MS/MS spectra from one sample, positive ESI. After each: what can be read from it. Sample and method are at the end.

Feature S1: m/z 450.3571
strong (>30%): 59.0612 60.0816 149.0232 [C8H5O3+]
medium (5-30%): 57.0707 [C4H9+] 71.0863 [C5H11+] 72.0895 85.1017 [C6H13+] 86.1050 92.0223 150.0269
weak (<5%): 58.9868 73.0291 151.0283 236.0986 239.0034
Tentative composition C27H48NO4+. Another ion of the same compound would help confirm this. tR 18.4 min.

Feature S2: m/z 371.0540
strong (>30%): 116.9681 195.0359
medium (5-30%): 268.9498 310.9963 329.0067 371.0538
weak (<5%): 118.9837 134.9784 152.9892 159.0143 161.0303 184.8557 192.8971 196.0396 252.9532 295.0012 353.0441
Reads as metal adduct ion. tR 18.4 min.

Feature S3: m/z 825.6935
strong (>30%): 60.0816 825.6920 [C51H94NaO6+ precursor]
medium (5-30%): 59.0611 67.0549 [C5H7+] 69.0706 [C5H9+] 71.0862 [C5H11+] 81.0705 [C6H9+] 83.0861 [C6H11+] 95.0860 [C7H11+] 121.1012 [C9H13+] 135.1167 [C10H15+] 184.0735 [C9H12O4+•]
weak (<5%): 73.0290 85.1016 [C6H13+] 92.0196 93.0703 [C7H9+] 97.1018 [C7H13+] 109.1016 [C8H13+] 111.0810 [C7H11O+] 123.1170 [C9H15+] 149.1322 188.9784 239.2370 [C16H31O+] 519.5961 549.4864 [C33H66NaO4+] 571.4733 [C37H63O4+] 573.4809 619.0527 728.6143
The ion is C51H94NaO6+. This scan alone may not settle the call. tR 18.4 min.

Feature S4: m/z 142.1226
strong (>30%): 58.0659 [C3H8N+ (loss of C5H8O)] 84.0813 [C5H10N+ (loss of C3H6O)] 142.1225 [C8H16NO+ precursor]
medium (5-30%): 60.0452 [C2H6NO+ (loss of C6H10)] 71.0611 72.0451 [C3H6NO+ (loss of C5H10)] 83.0497 [C5H7O+ (loss of C3H9N)] 92.0232
weak (<5%): 55.0549 57.0706 [C4H9+ (loss of C4H7NO)] 60.0816 67.0549 70.0659 72.0814 81.0452 82.0654 83.0860 [C6H11+ (loss of C2H5NO)] 85.0843 86.0602 98.0965 98.9844 99.0807 [C6H11O+ (loss of C2H5N)] 100.1125 100.9368 102.0915 110.0843 125.1077 126.0912
Likely formula C8H15NO ([M+H]+, ion C8H16NO+). tR 18.4 min.

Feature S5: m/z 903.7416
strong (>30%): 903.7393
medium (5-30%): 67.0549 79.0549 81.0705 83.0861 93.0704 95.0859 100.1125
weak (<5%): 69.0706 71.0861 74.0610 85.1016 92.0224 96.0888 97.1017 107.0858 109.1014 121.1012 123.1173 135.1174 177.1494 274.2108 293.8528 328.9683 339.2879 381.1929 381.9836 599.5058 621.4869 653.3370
Fragments with one fitting formula: 135.1174 C10H15+, 121.1012 C9H13+, 109.1014 C8H13+, 107.0858 C8H11+, 100.1125 C6H14N+, 97.1017 C7H13+, 95.0859 C7H11+, 93.0704 C7H9+, 83.0861 C6H11+, 81.0705 C6H9+, 79.0549 C6H7+, 71.0861 C5H11+, 67.0549 C5H7+. tR 18.4 min.

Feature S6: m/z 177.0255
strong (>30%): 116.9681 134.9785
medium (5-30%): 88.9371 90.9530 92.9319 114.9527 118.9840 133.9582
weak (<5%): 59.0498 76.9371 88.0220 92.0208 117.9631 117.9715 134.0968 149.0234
Reads as inorganic or metal-containing ion. tR 18.4 min.

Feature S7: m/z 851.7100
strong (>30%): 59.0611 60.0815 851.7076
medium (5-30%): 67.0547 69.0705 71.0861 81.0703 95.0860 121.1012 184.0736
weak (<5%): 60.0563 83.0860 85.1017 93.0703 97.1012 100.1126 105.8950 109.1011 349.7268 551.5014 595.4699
Tentative composition C53H96NaO6+. Some main peaks are unassigned, so the spectrum may be mixed. tR 18.4 min.

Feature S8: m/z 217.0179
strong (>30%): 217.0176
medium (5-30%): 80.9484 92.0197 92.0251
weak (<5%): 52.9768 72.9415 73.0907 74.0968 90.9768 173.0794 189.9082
Reads as inorganic or metal-containing ion. This scan alone may not settle the call. tR 18.4 min.

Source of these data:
Instrument: Q-Exactive MS
Study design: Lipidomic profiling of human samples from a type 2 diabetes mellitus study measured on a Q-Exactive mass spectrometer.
Run type: pooled QC
Title: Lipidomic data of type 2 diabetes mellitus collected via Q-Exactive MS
Tags: metabolomics
